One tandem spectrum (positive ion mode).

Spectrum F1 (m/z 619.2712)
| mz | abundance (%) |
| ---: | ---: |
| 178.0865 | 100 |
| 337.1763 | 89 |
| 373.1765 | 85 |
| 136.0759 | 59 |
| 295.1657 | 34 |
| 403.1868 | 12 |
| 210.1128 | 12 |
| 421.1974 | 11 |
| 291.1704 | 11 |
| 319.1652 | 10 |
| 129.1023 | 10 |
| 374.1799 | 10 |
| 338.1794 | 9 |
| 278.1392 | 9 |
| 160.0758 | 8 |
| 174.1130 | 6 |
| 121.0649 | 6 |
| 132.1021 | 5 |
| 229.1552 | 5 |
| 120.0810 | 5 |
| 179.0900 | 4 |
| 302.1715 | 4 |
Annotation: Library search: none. No confident formula. Mass differences fit C12H20O10 to 295.1657. Fragments with one fitting formula: 174.1130 C8H16NO3+, 136.0759 C8H10NO+, 121.0649 C8H9O+. Commonly read as 136.0759 (tyrosine immonium), though other structures fit. Elutes at 161 s.

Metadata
Sample origin: Bacillus sp. OK838
Acquired on: Q Exactive
Preparation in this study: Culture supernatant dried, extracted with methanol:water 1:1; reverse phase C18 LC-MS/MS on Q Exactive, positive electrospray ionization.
Material: culture supernatant
Strain: Bacillus sp. OK838
Method: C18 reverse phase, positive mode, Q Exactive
Extract: methanol-water (1:1)
Medium: R2A
Data set: Populus trees 153 microbial isolates
